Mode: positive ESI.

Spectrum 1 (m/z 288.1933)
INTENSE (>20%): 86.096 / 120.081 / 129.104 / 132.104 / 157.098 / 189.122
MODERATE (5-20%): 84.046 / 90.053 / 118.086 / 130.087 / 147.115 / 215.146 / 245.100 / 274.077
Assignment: C13H26N3O4+; most likely C13H25N3O4 as [M+H]+. No structure assigned. This scan alone may not settle the call. (p = 0.75). tR 2.3 min.
Chance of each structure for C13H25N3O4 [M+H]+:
Gly-Val-Leu, CC(C)CC(NC(=O)C(NC(=O)CN)C(C)C)C(=O)O, p=0.10
Val-Gly-Ile, CCC(C)C(NC(=O)CNC(=O)C(N)C(C)C)C(=O)O, p=0.05
Gly-Val-Ile, CCC(C)C(NC(=O)C(NC(=O)CN)C(C)C)C(=O)O, p=0.03
none of these, p=0.82
Peaks:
84.046 C4H6NO+
86.096 C5H12N+
118.086 C5H12NO2+ (C8H14N2O2 lost)
120.081 C8H10N+ (C5H16N2O4 lost)
129.104 C6H13N2O+ (C7H13NO3 lost)
130.087 C6H12NO2+ (C7H14N2O2 lost)
132.104 C6H14NO2+ (C7H12N2O2 lost)
147.115 C6H15N2O2+ (C7H11NO2 lost)
157.098 C7H13N2O2+ (C6H13NO2 lost)
189.122 C8H17N2O3+ (C5H9NO lost)

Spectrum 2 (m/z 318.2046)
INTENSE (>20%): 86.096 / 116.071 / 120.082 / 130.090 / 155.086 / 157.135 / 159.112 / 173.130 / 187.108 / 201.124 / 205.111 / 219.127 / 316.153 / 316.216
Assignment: Fragments with one fitting formula: 120.082 C8H10N+, 116.071 C5H10NO2+, 86.096 C5H12N+. Commonly read as 120.082 (phenylalanine immonium), 86.096 (leucine or isoleucine immonium), though other structures fit. Tentative formulas, best first: C14H28N3O5+ (score 0.09, explains 73%). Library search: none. tR 2.3 min.

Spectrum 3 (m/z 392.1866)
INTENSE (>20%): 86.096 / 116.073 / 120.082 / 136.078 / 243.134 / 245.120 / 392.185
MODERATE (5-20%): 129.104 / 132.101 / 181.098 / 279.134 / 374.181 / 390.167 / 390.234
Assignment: Fragments with one fitting formula: 86.096 C5H12N+. Commonly read as 86.096 (leucine or isoleucine immonium), though other structures fit. No formula scored well. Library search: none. tR 2.3 min.

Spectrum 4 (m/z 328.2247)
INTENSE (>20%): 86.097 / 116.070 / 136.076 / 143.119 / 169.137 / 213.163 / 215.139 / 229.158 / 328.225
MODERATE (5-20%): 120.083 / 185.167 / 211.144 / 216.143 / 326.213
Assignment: [M+H]+ of C16H29N3O4; a weak lead is Ile-Pro-Val, CCC(C)C(N)C(=O)N1CCCC1C(=O)NC(C(=O)O)C(C)C or something close to it. (p = 0.50). tR 2.3 min.
Chance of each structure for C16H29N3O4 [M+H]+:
Ile-Pro-Val, CCC(C)C(N)C(=O)N1CCCC1C(=O)NC(C(=O)O)C(C)C, p=0.14
Leu-Pro-Val, CC(C)CC(N)C(=O)N1CCCC1C(=O)NC(C(=O)O)C(C)C, p=0.06
Leu-Val-Pro, CC(C)CC(N)C(=O)NC(C(=O)N1CCCC1C(=O)O)C(C)C, p=0.03
none of these, p=0.77
Peaks:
86.097 C5H12N+
116.070 C5H10NO2+
120.083 C8H10N+
136.076 C8H10NO+ (C8H20N2O3 lost)
143.119 C7H15N2O+ (C9H15NO3 lost)
185.167 C10H21N2O+ (C6H9NO3 lost)
211.144 C11H19N2O2+ (C5H11NO2 lost)
213.163 C11H21N2O2+ (C5H9NO2 lost)
215.139 C10H19N2O3+ (C6H11NO lost)
229.158 C11H21N2O3+ (C5H9NO lost)
328.225 precursor

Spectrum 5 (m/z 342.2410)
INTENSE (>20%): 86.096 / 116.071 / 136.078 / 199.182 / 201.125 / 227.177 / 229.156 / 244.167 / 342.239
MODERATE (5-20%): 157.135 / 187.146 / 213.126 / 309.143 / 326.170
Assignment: Ion formula probably C17H32N3O4+. (p = 0.55). tR 2.4 min.
Chance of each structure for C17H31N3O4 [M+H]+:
Ile-Ile-Pro, CCC(C)C(N)C(=O)NC(C(=O)N1CCCC1C(=O)O)C(C)CC, p=0.19
Leu-Leu-Pro, CC(C)CC(N)C(=O)NC(CC(C)C)C(=O)N1CCCC1C(=O)O, p=0.11
Leu-Ile-Pro, CCC(C)C(NC(=O)C(N)CC(C)C)C(=O)N1CCCC1C(=O)O, p=0.11
Ile-Leu-Pro, CCC(C)C(N)C(=O)NC(CC(C)C)C(=O)N1CCCC1C(=O)O, p=0.10
none of these, p=0.49
Peaks:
86.096 C5H12N+
116.071 C5H10NO2+
157.135 C8H17N2O+ (C9H15NO3 lost)
187.146 C9H19N2O2+ (C8H13NO2 lost)
199.182 C11H23N2O+ (C6H9NO3 lost)
201.125 C9H17N2O3+ (C8H15NO lost)
213.126 C10H17N2O3+ (C7H15NO lost)
227.177 C12H23N2O2+ (C5H9NO2 lost)
229.156 C11H21N2O3+ (C6H11NO lost)
244.167 C11H22N3O3+ (C6H10O lost)
342.239 precursor

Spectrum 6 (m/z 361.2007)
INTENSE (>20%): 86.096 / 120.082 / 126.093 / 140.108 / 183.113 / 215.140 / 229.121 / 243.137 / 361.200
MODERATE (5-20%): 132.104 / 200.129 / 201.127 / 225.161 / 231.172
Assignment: Losses from the precursor: C6H10O4 to 215.140. Fragments with one fitting formula: 86.096 C5H12N+. Commonly read as 86.096 (leucine or isoleucine immonium), though other structures fit. Tentative formulas, best first: C16H29N2O7+ (score 0.39, explains 93%). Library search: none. tR 2.4 min.

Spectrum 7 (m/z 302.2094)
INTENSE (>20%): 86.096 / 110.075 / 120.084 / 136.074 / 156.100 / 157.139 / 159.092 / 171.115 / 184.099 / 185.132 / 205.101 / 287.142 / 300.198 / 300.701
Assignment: Composition C14H28N3O4+; not identified further. This scan alone may not settle the call. tR 2.4 min.

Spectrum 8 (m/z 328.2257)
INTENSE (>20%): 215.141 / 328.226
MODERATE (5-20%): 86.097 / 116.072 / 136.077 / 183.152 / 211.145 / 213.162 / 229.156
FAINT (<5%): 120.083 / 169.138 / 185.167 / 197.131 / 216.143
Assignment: [M+H]+ of C16H29N3O4; a weak lead is Ile-Pro-Val, CCC(C)C(N)C(=O)N1CCCC1C(=O)NC(C(=O)O)C(C)C or something close to it. (p = 0.51). tR 2.4 min.
Chance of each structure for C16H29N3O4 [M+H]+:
Ile-Pro-Val, CCC(C)C(N)C(=O)N1CCCC1C(=O)NC(C(=O)O)C(C)C, p=0.14
Leu-Pro-Val, CC(C)CC(N)C(=O)N1CCCC1C(=O)NC(C(=O)O)C(C)C, p=0.06
Leu-Val-Pro, CC(C)CC(N)C(=O)NC(C(=O)N1CCCC1C(=O)O)C(C)C, p=0.03
none of these, p=0.77
Peaks:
86.097 C5H12N+
116.072 C5H10NO2+
120.083 C8H10N+
136.077 C8H10NO+ (C8H20N2O3 lost)
185.167 C10H21N2O+ (C6H9NO3 lost)
211.145 C11H19N2O2+ (C5H11NO2 lost)
213.162 C11H21N2O2+ (C5H9NO2 lost)
215.141 C10H19N2O3+ (C6H11NO lost)
229.156 C11H21N2O3+ (C5H9NO lost)
328.226 precursor

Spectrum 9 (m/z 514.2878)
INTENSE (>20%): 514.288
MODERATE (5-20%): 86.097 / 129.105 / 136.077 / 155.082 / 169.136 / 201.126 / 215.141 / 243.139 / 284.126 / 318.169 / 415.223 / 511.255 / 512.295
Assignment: C23H40N5O8+; most likely C23H39N5O8 as [M+H]+. No structure assigned. This scan alone may not settle the call. (p = 0.86). tR 2.4 min.
Peaks:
86.097 C5H12N+
136.077 C8H10NO+
155.082 C7H11N2O2+
169.136 C9H17N2O+
215.141 C10H19N2O3+
243.139 C16H19O2+
284.126 C12H18N3O5+
415.223 C18H31N4O7+ (C5H9NO lost)
514.288 precursor

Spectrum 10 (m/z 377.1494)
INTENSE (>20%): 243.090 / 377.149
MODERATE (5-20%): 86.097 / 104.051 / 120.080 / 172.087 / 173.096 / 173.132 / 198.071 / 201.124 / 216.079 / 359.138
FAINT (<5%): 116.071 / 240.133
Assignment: Tentatively Riboflavin, Cc1cc2nc3c(=O)[nH]c(=O)nc-3n(CC(O)C(O)C(O)CO)c2cc1C (C17H20N4O6, [M+H]+). (p = 0.66). tR 2.4 min.
Chance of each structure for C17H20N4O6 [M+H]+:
Riboflavin, Cc1cc2nc3c(=O)[nH]c(=O)nc-3n(CC(O)C(O)C(O)CO)c2cc1C, p=0.66
Cc1cc2nc(-c3nnco3)c(=O)n(CC(O)C(O)C(O)CO)c2cc1C, p=0.08
Cc1cc2nc3[nH]c(=O)n(CC(O)C(O)C(O)CO)c(=O)c3nc2cc1C, p=0.06
Cc1cccc2c1nc1c(=O)n(C)c(=O)nc-1n2CC(O)C(O)C(O)CO, p=0.05
none of these, p=0.15
Peaks:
86.097 C5H12N+
104.051 C7H6N+
116.071 C5H10NO2+
120.080 C8H10N+
172.087 C10H10N3+
173.096 C12H13O+
173.132 C13H17+
198.071 C4H12N3O6+ (C13H9N lost)
201.124 C9H17N2O3+ (C8H4N2O3 lost)
240.133 C11H18N3O3+ (C6H3NO3 lost)
359.138 C17H19N4O5+ (H2O lost)
377.149 precursor

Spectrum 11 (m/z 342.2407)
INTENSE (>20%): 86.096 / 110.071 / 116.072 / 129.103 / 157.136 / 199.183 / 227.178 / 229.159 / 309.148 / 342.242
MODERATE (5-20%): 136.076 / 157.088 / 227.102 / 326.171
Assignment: Ion formula probably C17H32N3O4+. (p = 0.53). tR 2.4 min.
Chance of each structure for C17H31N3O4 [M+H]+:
Ile-Ile-Pro, CCC(C)C(N)C(=O)NC(C(=O)N1CCCC1C(=O)O)C(C)CC, p=0.19
Ile-Leu-Pro, CCC(C)C(N)C(=O)NC(CC(C)C)C(=O)N1CCCC1C(=O)O, p=0.11
Leu-Ile-Pro, CCC(C)C(NC(=O)C(N)CC(C)C)C(=O)N1CCCC1C(=O)O, p=0.10
Leu-Leu-Pro, CC(C)CC(N)C(=O)NC(CC(C)C)C(=O)N1CCCC1C(=O)O, p=0.09
none of these, p=0.51
Peaks:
86.096 C5H12N+
110.071 C5H8N3+
116.072 C5H10NO2+
129.103 C6H13N2O+
136.076 C8H10NO+
157.088 C8H13O3+ (C9H19N3O lost)
157.136 C8H17N2O+ (C9H15NO3 lost)
199.183 C11H23N2O+ (C6H9NO3 lost)
227.102 C10H15N2O4+ (C7H17N lost)
227.178 C12H23N2O2+ (C5H9NO2 lost)
229.159 C16H21O+ (CH11N3O3 lost)
342.242 precursor

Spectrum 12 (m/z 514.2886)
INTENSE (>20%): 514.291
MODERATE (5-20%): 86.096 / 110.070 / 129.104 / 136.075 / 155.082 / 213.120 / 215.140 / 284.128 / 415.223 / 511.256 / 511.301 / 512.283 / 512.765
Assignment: C23H40N5O8+; most likely C23H39N5O8 as [M+H]+. No structure assigned. This scan alone may not settle the call. (p = 0.86). tR 2.4 min.
Peaks:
86.096 C5H12N+
110.070 C5H8N3+
129.104 C6H13N2O+
155.082 C7H11N2O2+
213.120 C5H17N4O5+
215.140 C10H19N2O3+
284.128 C12H18N3O5+
415.223 C18H31N4O7+ (C5H9NO lost)
514.291 precursor

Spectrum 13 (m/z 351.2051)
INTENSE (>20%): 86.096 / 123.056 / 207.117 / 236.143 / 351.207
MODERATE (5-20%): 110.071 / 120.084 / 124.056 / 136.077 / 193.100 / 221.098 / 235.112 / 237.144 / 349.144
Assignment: Ion formula probably C17H27N4O4+. (p = 0.54). tR 2.4 min.
Peaks:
86.096 C5H12N+
110.071 C5H8N3+
123.056 C6H7N2O+
136.077 C8H10NO+
236.143 C12H18N3O2+ (C5H9NO2 lost)
351.207 precursor

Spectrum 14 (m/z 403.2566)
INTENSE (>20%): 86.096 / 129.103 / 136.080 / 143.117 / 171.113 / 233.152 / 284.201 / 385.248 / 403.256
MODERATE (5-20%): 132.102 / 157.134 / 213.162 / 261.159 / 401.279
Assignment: C18H35N4O6+; most likely C18H34N4O6 as [M+H]+. No structure assigned. This scan alone may not settle the call. (p = 0.90). tR 2.4 min.
Peaks:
86.096 C5H12N+
129.103 C6H13N2O+
132.102 C6H14NO2+
143.117 C7H15N2O+
157.134 C8H17N2O+
171.113 C8H15N2O2+
233.152 C10H21N2O4+ (C8H14N2O2 lost)
385.248 C18H33N4O5+ (H2O lost)
403.256 precursor

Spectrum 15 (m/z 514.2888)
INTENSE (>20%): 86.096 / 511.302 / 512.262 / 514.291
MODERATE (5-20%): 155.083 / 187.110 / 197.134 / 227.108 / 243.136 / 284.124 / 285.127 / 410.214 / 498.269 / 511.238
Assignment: C23H40N5O8+; most likely C23H39N5O8 as [M+H]+. No structure assigned. This scan alone may not settle the call. (p = 0.88). tR 2.4 min.
Peaks:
86.096 C5H12N+
155.083 C7H11N2O2+
187.110 C8H15N2O3+
197.134 C15H17+
227.108 C15H15O2+
285.127 C9H21N2O8+
514.291 precursor

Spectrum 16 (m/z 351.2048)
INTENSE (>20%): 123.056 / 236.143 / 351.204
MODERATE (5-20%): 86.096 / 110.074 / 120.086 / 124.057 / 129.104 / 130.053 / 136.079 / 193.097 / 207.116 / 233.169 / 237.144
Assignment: Ion formula probably C17H27N4O4+. (p = 0.54). tR 2.4 min.
Peaks:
86.096 C5H12N+
123.056 C6H7N2O+
129.104 C6H13N2O+
193.097 C10H13N2O2+ (C7H14N2O2 lost)
351.204 precursor

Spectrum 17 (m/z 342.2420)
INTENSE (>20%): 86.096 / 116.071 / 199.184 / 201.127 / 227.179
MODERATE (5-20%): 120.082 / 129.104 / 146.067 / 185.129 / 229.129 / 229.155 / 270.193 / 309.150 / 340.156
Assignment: C17H32N3O4+; most likely C17H31N3O4 as [M+H]+. No structure assigned. This scan alone may not settle the call. (p = 0.76). tR 2.4 min.
Chance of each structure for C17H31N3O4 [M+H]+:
Ile-Leu-Pro, CCC(C)C(N)C(=O)NC(CC(C)C)C(=O)N1CCCC1C(=O)O, p=0.15
Leu-Leu-Pro, CC(C)CC(N)C(=O)NC(CC(C)C)C(=O)N1CCCC1C(=O)O, p=0.13
Leu-Ile-Pro, CCC(C)C(NC(=O)C(N)CC(C)C)C(=O)N1CCCC1C(=O)O, p=0.12
Ile-Ile-Pro, CCC(C)C(N)C(=O)NC(C(=O)N1CCCC1C(=O)O)C(C)CC, p=0.12
none of these, p=0.48
Peaks:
86.096 C5H12N+
116.071 C5H10NO2+
120.082 C8H10N+
129.104 C6H13N2O+
185.129 C9H17N2O2+ (C8H15NO2 lost)
201.127 C14H17O+ (C3H15N3O3 lost)
229.155 C11H21N2O3+ (C6H11NO lost)

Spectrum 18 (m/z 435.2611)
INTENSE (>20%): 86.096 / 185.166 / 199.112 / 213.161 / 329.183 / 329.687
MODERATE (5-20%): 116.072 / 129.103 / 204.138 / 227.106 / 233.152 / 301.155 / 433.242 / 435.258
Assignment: Ion formula probably C22H35N4O5+. This scan alone may not settle the call. (p = 0.61). tR 2.5 min.
Peaks:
86.096 C5H12N+
116.072 C5H10NO2+
129.103 C6H13N2O+
185.166 C10H21N2O+
199.112 C14H15O+
204.138 C13H18NO+
213.161 C11H21N2O2+
233.152 C10H21N2O4+
329.183 C14H25N4O5+ (C8H10 lost)
435.258 precursor

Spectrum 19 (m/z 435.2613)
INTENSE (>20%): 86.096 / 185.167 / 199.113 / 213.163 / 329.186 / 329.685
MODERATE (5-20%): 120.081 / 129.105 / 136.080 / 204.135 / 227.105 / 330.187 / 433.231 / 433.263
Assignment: Ion formula probably C22H35N4O5+. This scan alone may not settle the call. (p = 0.69). tR 2.5 min.
Peaks:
86.096 C5H12N+
120.081 C8H10N+
185.167 C10H21N2O+
199.113 C14H15O+
204.135 C8H18N3O3+
227.105 C10H15N2O4+

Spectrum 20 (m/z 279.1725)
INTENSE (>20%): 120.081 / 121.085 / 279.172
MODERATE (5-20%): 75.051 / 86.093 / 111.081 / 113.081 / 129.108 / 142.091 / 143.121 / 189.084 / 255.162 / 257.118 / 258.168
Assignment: C15H23N2O3+; most likely C15H22N2O3 as [M+H]+. No structure assigned. (p = 0.82). tR 2.5 min.
Peaks:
111.081 C7H11O+ (C8H12N2O2 lost)
120.081 C8H10N+ (C7H13NO3 lost)
279.172 precursor

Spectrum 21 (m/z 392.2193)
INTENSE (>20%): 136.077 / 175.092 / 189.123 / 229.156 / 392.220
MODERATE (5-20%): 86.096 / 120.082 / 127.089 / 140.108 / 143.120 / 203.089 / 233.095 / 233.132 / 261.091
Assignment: [M+H]+ of C20H29N3O5; a weak lead is Tyr-Pro-Ile, CCC(C)C(NC(=O)C1CCCN1C(=O)C(N)Cc1ccc(O)cc1)C(=O)O or something close to it. (p = 0.50). tR 2.5 min.
Chance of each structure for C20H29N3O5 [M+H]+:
Tyr-Pro-Ile, CCC(C)C(NC(=O)C1CCCN1C(=O)C(N)Cc1ccc(O)cc1)C(=O)O, p=0.08
Tyr-Pro-Leu, CC(C)CC(NC(=O)C1CCCN1C(=O)C(N)Cc1ccc(O)cc1)C(=O)O, p=0.07
none of these, p=0.85
Peaks:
86.096 C5H12N+
120.082 C8H10N+
127.089 C6H11N2O+
136.077 C8H10NO+
140.108 C8H14NO+
143.120 C7H15N2O+
189.123 C8H17N2O3+
203.089 C16H11+ (C4H19N3O5 lost)
229.156 C11H21N2O3+ (C9H9NO2 lost)
392.220 precursor

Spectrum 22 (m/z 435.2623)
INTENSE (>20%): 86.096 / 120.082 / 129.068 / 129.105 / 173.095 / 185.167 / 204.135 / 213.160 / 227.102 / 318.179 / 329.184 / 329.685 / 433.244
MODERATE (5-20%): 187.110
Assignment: Ion formula probably C22H35N4O5+. This scan alone may not settle the call. (p = 0.75). tR 2.5 min.
Peaks:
86.096 C5H12N+
120.082 C8H10N+
185.167 C10H21N2O+
204.135 C8H18N3O3+
213.160 C11H21N2O2+
227.102 C10H15N2O4+

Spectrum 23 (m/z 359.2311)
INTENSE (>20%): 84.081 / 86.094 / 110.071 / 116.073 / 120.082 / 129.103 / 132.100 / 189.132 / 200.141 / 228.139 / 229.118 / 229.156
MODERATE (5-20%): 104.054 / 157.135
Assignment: C16H31N4O5+; most likely C16H30N4O5 as [M+H]+. No structure assigned. This scan alone may not settle the call. (p = 0.90). tR 2.5 min.
Peaks:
84.081 C5H10N+
110.071 C5H8N3+
120.082 C8H10N+
129.103 C6H13N2O+
157.135 C8H17N2O+
200.141 C9H18N3O2+ (C7H13NO3 lost)
228.139 C15H18NO+ (CH13N3O4 lost)
229.118 C10H17N2O4+ (C6H14N2O lost)
229.156 C11H21N2O3+ (C5H10N2O2 lost)

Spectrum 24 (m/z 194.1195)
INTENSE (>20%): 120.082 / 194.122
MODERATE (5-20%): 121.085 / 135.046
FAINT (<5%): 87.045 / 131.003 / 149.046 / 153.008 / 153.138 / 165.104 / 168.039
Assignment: Losses from the precursor: C3H9N to 135.046. Tentative formulas, best first: C11H16NO2+ (score 0.47, explains 55%). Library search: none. tR 2.5 min.

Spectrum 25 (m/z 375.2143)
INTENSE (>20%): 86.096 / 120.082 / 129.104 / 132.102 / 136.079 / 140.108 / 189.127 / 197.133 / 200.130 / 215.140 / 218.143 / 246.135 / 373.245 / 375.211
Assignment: C17H31N2O7+; most likely C17H30N2O7 as [M+H]+. No structure assigned. This scan alone may not settle the call. (p = 0.70). tR 2.5 min.
Peaks:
86.096 C5H12N+
120.082 C8H10N+
129.104 C6H13N2O+
132.102 C6H14NO2+
140.108 C8H14NO+
189.127 C13H17O+ (C4H14N2O6 lost)
197.133 C15H17+ (C2H14N2O7 lost)
200.130 C10H18NO3+ (C7H13NO4 lost)
215.140 C10H19N2O3+ (C7H12O4 lost)
246.135 C11H20NO5+ (C6H11NO2 lost)
375.211 precursor

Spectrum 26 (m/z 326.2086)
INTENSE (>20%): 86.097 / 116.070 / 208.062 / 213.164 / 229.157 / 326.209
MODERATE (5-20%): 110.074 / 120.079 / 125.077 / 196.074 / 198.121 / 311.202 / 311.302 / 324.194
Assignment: C16H28N3O4+; most likely C16H27N3O4 as [M+H]+. No structure assigned. This scan alone may not settle the call. (p = 0.75). tR 2.5 min.
Chance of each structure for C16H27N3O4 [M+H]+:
Pro-Pro-Ile, CCC(C)C(NC(=O)C1CCCN1C(=O)C1CCCN1)C(=O)O, p=0.16
CC(C)C(NC(=O)C1CCN(C(=O)C2CCCN2)CC1)C(=O)O, p=0.04
Ile-Pro-Pro, CCC(C)C(N)C(=O)N1CCCC1C(=O)N1CCCC1C(=O)O, p=0.04
Pro-Ile-Pro, CCC(C)C(NC(=O)C1CCCN1)C(=O)N1CCCC1C(=O)O, p=0.03
Pro-Pro-Leu, CC(C)CC(NC(=O)C1CCCN1C(=O)C1CCCN1)C(=O)O, p=0.03
none of these, p=0.70
Peaks:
86.097 C5H12N+
116.070 C5H10NO2+
196.074 C8H10N3O3+ (C8H18O lost)
229.157 C11H21N2O3+ (C5H7NO lost)
326.209 precursor

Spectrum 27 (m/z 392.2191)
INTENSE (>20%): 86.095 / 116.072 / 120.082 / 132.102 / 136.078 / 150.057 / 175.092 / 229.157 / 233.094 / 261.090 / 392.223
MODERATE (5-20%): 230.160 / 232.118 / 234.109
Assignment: C20H30N3O5+; most likely C20H29N3O5 as [M+H]+. No structure assigned. This scan alone may not settle the call. (p = 0.74). tR 2.6 min.
Chance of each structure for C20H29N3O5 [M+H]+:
Tyr-Pro-Ile, CCC(C)C(NC(=O)C1CCCN1C(=O)C(N)Cc1ccc(O)cc1)C(=O)O, p=0.06
Tyr-Pro-Leu, CC(C)CC(NC(=O)C1CCCN1C(=O)C(N)Cc1ccc(O)cc1)C(=O)O, p=0.05
none of these, p=0.89
Peaks:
86.095 C5H12N+
116.072 C5H10NO2+
120.082 C8H10N+
132.102 C6H14NO2+
150.057 C8H8NO2+
229.157 C11H21N2O3+ (C9H9NO2 lost)
232.118 C10H18NO5+ (C10H12N2 lost)
233.094 C12H13N2O3+ (C8H17NO2 lost)
234.109 C8H16N3O5+ (C12H14 lost)
261.090 C13H13N2O4+ (C7H17NO lost)
392.223 precursor

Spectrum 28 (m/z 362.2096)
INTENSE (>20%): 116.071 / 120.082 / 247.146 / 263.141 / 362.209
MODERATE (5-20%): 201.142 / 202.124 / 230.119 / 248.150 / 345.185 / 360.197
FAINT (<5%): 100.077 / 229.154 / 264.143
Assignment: [M+H]+ of C19H27N3O4; a weak lead is Val-Phe-Pro, CC(C)C(N)C(=O)NC(Cc1ccccc1)C(=O)N1CCCC1C(=O)O or something close to it. (p = 0.52). tR 2.6 min.
Peaks:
100.077 C5H10NO+
116.071 C5H10NO2+
120.082 C8H10N+
201.142 C13H17N2+ (C6H11NO4 lost)
202.124 C13H16NO+ (C6H12N2O3 lost)
229.154 C11H21N2O3+ (C8H7NO lost)
230.119 C14H16NO2+ (C5H12N2O2 lost)
247.146 C14H19N2O2+ (C5H9NO2 lost)
263.141 C14H19N2O3+ (C5H9NO lost)
345.185 C19H25N2O4+ (NH3 lost)
362.209 precursor

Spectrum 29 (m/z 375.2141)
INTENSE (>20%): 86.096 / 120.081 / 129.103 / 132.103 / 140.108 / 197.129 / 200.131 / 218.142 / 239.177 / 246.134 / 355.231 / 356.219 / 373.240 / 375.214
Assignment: Ion formula probably C17H31N2O7+. This scan alone may not settle the call. (p = 0.81). tR 2.6 min.
Peaks:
86.096 C5H12N+
120.081 C8H10N+
129.103 C6H13N2O+
132.103 C6H14NO2+
140.108 C8H14NO+
197.129 C10H17N2O2+ (C7H14O5 lost)
200.131 C10H18NO3+ (C7H13NO4 lost)
218.142 C10H20NO4+ (C7H11NO3 lost)
239.177 C13H23N2O2+ (C4H8O5 lost)
246.134 C11H20NO5+ (C6H11NO2 lost)
375.214 precursor

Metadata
Organism: Mus musculus
MS platform: maXis
Preparation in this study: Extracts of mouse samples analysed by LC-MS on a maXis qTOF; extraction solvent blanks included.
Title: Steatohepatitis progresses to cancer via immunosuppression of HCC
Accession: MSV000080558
